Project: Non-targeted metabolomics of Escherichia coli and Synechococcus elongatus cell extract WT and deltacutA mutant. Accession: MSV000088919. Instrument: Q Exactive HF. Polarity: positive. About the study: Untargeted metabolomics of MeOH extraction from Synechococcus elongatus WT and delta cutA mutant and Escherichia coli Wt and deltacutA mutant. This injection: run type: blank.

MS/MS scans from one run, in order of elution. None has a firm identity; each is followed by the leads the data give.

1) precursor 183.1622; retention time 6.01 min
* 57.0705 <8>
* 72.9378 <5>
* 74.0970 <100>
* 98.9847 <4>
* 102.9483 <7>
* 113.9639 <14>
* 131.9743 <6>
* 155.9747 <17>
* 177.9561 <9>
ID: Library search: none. Formula: undetermined. Small ions: 74.0970 C4H12N+.

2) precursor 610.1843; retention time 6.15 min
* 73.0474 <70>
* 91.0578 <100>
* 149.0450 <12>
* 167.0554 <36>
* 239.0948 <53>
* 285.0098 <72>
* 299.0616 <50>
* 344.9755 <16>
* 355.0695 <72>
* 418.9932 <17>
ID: Reads as siloxane background ion. Confidence 0.95.

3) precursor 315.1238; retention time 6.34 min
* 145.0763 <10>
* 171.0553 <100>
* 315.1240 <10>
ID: C19H15N4O+; most likely C19H14N4O as [M+H]+. No structure assigned. Confidence 0.89.
Possible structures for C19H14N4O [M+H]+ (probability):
1,3-di(quinolin-6-yl)urea, O=C(Nc1ccc2ncccc2c1)Nc1ccc2ncccc2c1, p=27%
1,3-di(quinolin-8-yl)urea, O=C(Nc1cccc2cccnc12)Nc1cccc2cccnc12, p=7%
1,3-di(isoquinolin-5-yl)urea, O=C(Nc1cccc2cnccc12)Nc1cccc2cnccc12, p=4%
1,3-di(quinolin-5-yl)urea, O=C(Nc1cccc2ncccc12)Nc1cccc2ncccc12, p=3%
something else, p=59%
Peak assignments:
145.0763 C9H9N2+
171.0553 C10H7N2O+
315.1240 C19H15N4O+ (precursor)

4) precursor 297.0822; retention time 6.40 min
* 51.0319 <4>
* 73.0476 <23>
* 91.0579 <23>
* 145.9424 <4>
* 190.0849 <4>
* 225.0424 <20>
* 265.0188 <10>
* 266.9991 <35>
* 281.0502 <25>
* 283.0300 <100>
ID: Likely iron adduct ion: FeC10H25O4S+. Confidence 0.68.

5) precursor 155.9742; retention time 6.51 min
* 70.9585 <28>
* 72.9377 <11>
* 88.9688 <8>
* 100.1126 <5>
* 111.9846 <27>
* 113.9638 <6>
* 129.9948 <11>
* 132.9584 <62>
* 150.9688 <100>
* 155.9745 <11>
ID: Reads as inorganic or metal-containing ion. Confidence 0.80.

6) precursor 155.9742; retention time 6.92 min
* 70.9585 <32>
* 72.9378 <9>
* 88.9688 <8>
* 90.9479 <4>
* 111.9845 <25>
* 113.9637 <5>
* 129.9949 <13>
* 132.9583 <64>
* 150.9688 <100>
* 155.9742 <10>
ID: Reads as inorganic or metal-containing ion. Confidence 0.80.

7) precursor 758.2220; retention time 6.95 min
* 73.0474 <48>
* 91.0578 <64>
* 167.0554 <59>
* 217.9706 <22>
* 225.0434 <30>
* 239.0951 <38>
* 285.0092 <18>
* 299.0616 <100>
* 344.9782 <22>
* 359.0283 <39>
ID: Reads as siloxane background ion. Confidence 0.95.

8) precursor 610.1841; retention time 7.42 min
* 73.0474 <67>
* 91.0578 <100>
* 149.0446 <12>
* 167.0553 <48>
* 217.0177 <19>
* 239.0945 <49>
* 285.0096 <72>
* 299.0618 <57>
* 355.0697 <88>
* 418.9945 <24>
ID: Reads as siloxane background ion. Confidence 0.95.

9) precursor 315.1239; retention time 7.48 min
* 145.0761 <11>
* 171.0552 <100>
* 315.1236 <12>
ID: C19H15N4O+; most likely C19H14N4O as [M+H]+. No structure assigned. Confidence 0.89.
Possible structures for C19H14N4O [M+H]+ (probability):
1,3-di(quinolin-6-yl)urea, O=C(Nc1ccc2ncccc2c1)Nc1ccc2ncccc2c1, p=27%
1,3-di(quinolin-8-yl)urea, O=C(Nc1cccc2cccnc12)Nc1cccc2cccnc12, p=7%
1,3-di(isoquinolin-5-yl)urea, O=C(Nc1cccc2cnccc12)Nc1cccc2cnccc12, p=4%
1,3-di(quinolin-5-yl)urea, O=C(Nc1cccc2ncccc12)Nc1cccc2ncccc12, p=3%
something else, p=59%
Peak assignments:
145.0761 C9H9N2+
171.0552 C10H7N2O+
315.1236 C19H15N4O+ (precursor)

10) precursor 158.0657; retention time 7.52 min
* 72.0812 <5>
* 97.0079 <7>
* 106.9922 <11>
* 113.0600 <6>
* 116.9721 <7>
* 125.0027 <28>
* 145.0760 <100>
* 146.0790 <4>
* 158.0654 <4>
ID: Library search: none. Formula: undetermined.

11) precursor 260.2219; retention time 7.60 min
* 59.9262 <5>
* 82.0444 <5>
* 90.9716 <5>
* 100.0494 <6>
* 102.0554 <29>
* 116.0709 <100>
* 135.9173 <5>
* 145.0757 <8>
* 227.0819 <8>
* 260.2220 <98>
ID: C14H30NO3+; most likely C14H29NO3 as [M+H]+. No structure assigned. Confidence 0.86.
Peak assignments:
102.0554 C4H8NO2+
116.0709 C5H10NO2+
260.2220 C14H30NO3+ (precursor)

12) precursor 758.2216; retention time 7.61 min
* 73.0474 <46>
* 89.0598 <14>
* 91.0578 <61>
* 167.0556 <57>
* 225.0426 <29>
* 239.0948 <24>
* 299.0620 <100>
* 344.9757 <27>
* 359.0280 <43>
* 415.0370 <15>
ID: Reads as siloxane background ion. Confidence 0.95.

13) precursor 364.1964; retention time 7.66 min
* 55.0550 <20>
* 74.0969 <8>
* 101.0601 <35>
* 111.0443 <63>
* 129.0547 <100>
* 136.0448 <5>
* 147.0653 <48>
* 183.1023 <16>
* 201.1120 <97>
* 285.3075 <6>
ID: Tentatively 6-[4-(5-carboxypentanoyloxy)butoxy]-6-oxohexanoic acid, O=C(O)CCCCC(=O)OCCCCOC(=O)CCCCC(=O)O (C16H26O8, [M+NH4]+). Class: Carboxylic acids and derivatives. Confidence 0.62.
Possible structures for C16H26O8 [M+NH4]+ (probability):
6-[4-(5-carboxypentanoyloxy)butoxy]-6-oxohexanoic acid, O=C(O)CCCCC(=O)OCCCCOC(=O)CCCCC(=O)O, p=62%
6-[3-(5-carboxypentanoyloxy)butoxy]-6-oxohexanoic acid, CC(CCOC(=O)CCCCC(=O)O)OC(=O)CCCCC(=O)O, p=15%
something else, p=23%
Peak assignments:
55.0550 C4H7+
101.0601 C5H9O2+
111.0443 C6H7O2+
129.0547 C6H9O3+
147.0653 C6H11O4+
183.1023 C10H15O3+
201.1120 C10H17O4+

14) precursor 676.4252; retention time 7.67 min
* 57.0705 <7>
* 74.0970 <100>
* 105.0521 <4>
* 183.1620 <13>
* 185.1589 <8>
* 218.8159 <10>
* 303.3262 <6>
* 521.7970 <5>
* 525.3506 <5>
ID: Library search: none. Candidate ion formulas, none certain: C34H62NO12+ 0.14. Small ions: 74.0970 C4H12N+.

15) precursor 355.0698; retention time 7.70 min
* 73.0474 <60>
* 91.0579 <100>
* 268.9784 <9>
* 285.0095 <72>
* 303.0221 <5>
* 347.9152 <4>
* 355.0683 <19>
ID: Reads as siloxane background ion. Confidence 0.95.
